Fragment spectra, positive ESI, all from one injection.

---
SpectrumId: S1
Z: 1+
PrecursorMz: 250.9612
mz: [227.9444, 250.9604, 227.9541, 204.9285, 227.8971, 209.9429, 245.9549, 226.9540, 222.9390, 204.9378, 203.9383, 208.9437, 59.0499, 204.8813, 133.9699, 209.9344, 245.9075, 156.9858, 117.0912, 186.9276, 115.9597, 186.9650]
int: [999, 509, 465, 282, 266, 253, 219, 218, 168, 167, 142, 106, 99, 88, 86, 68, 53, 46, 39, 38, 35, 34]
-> Reads as inorganic or metal-containing ion. Confidence 0.80. RT = 1934 s

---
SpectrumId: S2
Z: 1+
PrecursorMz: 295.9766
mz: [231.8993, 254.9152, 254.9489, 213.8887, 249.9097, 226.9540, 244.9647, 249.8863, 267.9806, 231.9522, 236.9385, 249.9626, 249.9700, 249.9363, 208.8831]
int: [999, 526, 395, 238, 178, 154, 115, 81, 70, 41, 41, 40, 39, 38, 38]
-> Reads as inorganic or metal-containing ion. Confidence 0.80. RT = 1934 s

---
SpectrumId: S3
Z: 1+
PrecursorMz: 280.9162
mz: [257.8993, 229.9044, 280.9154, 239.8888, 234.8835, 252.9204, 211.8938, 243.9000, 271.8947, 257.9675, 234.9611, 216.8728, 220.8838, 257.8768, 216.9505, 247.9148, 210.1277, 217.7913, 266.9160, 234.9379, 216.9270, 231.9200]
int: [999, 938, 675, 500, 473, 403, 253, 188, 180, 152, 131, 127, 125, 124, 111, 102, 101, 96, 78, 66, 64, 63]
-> Reads as inorganic or metal-containing ion. A better scan would help confirm this. Confidence 0.78. RT = 1933 s

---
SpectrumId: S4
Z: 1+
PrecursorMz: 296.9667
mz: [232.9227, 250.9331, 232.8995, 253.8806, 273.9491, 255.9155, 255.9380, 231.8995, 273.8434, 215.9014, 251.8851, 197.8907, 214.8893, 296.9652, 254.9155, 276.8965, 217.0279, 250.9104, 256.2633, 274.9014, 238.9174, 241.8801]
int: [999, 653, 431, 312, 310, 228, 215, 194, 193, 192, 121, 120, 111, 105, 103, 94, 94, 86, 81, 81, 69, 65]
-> Reads as inorganic or metal-containing ion. Confidence 0.80. RT = 1944 s

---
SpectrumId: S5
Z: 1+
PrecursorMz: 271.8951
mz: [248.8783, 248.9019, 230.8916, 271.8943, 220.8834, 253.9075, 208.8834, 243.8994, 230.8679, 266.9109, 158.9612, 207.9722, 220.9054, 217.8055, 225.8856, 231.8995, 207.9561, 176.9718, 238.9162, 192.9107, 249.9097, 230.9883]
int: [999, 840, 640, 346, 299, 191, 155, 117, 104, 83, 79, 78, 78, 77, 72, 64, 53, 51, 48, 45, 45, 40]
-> Reads as inorganic or metal-containing ion. Confidence 0.80. RT = 1952 s

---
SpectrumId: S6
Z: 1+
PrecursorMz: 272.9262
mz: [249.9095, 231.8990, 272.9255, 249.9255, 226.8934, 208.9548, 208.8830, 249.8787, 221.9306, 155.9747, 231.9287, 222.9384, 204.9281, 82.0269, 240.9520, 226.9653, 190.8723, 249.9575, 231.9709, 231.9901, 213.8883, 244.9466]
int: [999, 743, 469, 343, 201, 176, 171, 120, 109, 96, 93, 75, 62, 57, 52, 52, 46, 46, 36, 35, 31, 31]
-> Reads as inorganic or metal-containing ion. Confidence 0.80. RT = 1952 s

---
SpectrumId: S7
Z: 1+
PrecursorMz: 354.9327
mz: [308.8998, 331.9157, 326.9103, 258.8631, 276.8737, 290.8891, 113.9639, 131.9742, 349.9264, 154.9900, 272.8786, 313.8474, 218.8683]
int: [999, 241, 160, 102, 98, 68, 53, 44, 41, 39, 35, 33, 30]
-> Reads as inorganic or metal-containing ion. Confidence 0.80. RT = 1928 s

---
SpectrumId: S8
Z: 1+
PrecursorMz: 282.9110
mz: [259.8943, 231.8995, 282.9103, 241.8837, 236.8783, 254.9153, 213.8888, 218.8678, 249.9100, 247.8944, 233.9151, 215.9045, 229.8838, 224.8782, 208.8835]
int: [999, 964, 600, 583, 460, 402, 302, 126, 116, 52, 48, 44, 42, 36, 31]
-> Reads as inorganic or metal-containing ion. Confidence 0.80. RT = 1928 s

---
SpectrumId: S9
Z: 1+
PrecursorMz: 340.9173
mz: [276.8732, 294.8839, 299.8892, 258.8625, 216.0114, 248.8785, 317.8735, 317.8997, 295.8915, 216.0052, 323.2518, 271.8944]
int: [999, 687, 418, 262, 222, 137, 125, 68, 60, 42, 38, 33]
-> Reads as inorganic or metal-containing ion. Confidence 0.80. RT = 1943 s

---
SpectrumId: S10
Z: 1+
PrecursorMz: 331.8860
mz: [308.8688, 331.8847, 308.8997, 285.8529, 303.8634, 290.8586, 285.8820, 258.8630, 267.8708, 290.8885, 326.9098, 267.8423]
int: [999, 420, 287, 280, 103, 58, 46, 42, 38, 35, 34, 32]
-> Reads as inorganic or metal-containing ion. Confidence 0.80. RT = 1933 s

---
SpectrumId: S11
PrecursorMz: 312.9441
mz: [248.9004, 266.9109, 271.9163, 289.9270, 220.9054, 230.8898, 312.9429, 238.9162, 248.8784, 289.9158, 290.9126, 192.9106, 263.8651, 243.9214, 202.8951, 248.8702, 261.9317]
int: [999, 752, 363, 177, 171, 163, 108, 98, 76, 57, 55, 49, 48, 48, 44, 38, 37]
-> Reads as inorganic or metal-containing ion. Confidence 0.80. RT = 1939 s

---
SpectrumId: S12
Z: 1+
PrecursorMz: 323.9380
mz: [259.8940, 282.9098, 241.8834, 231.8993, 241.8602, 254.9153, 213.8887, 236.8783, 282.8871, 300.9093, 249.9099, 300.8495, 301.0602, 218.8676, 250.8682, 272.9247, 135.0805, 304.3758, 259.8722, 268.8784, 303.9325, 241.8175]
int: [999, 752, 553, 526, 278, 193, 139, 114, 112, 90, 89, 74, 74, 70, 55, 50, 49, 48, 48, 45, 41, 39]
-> Reads as inorganic or metal-containing ion. Confidence 0.80. RT = 1934 s

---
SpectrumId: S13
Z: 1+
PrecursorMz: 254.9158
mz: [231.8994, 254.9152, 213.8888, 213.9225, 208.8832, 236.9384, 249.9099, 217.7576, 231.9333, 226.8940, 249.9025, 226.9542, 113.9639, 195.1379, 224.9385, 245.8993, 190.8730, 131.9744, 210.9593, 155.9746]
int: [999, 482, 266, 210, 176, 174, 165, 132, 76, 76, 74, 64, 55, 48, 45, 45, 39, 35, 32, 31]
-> Reads as inorganic or metal-containing ion. Confidence 0.80. RT = 1929 s

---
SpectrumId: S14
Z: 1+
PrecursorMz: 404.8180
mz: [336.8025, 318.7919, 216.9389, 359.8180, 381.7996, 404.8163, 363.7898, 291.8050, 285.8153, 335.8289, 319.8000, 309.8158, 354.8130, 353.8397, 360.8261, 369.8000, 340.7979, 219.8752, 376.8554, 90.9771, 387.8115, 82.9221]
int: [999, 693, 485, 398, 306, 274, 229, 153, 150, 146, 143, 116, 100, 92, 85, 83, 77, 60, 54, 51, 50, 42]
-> Reads as inorganic or metal-containing ion. Confidence 0.80. RT = 1943 s

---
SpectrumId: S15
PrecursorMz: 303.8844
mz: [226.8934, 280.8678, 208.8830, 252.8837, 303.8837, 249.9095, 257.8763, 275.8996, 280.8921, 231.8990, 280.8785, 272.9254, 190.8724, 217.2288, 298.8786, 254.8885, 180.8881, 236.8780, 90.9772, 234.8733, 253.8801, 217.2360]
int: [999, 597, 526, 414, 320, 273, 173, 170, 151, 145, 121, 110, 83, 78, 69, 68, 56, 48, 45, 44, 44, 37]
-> Reads as inorganic or metal-containing ion. Confidence 0.80. RT = 1929 s

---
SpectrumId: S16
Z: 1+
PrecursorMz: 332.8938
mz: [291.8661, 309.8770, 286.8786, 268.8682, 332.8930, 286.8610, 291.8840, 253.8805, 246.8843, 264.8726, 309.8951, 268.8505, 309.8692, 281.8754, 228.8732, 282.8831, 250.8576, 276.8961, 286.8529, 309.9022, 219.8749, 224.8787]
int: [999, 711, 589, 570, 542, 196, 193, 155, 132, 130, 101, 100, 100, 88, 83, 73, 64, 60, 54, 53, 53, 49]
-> Reads as inorganic or metal-containing ion. Confidence 0.80. RT = 1951 s

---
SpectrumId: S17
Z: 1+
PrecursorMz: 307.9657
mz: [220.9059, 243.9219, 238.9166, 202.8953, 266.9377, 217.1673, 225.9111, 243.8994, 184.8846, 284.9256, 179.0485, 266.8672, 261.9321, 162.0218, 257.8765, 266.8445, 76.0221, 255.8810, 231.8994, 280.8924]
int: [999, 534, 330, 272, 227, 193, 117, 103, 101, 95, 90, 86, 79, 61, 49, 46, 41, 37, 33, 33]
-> Reads as inorganic or metal-containing ion. Confidence 0.80. RT = 1940 s

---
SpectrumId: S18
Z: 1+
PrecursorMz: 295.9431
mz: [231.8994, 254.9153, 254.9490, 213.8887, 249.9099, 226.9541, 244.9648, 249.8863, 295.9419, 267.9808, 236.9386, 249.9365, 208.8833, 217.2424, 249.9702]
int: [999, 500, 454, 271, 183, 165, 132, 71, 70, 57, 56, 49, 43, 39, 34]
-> Reads as inorganic or metal-containing ion. Confidence 0.80. RT = 1939 s

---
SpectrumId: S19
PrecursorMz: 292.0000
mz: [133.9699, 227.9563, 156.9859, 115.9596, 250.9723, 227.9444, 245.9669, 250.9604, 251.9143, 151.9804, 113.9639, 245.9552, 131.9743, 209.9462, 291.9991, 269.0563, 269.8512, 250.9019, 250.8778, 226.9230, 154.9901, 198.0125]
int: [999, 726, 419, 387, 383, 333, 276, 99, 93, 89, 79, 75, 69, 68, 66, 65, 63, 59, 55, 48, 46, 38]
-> Reads as inorganic or metal-containing ion. Confidence 0.80. RT = 1944 s

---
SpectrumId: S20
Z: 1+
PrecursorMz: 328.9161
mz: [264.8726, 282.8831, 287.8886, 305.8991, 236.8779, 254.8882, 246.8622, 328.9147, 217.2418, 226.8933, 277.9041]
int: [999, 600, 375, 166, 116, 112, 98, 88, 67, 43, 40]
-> Reads as inorganic or metal-containing ion. Confidence 0.80. RT = 1929 s

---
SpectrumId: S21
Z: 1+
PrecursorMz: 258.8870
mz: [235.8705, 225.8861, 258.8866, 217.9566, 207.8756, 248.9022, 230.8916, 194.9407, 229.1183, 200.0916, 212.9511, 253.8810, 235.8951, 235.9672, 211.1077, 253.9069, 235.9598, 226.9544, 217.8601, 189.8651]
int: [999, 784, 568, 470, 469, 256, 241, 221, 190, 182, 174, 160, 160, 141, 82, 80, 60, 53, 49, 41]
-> Reads as inorganic or metal-containing ion. Confidence 0.80. RT = 1930 s

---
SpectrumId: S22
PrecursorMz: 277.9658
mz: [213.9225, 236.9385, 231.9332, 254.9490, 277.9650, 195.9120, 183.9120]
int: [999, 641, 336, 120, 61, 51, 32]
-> Reads as inorganic or metal-containing ion. Confidence 0.80. RT = 1928 s

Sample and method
Sample origin: Euploea core
Instrument: Q Exactive
Study design: Untargeted metabolomics of a gut segment (midgut, MG1) from the butterfly Euploea core.
Title: Euploeacore ECMG1gutsegment untargeted mzxml
Repository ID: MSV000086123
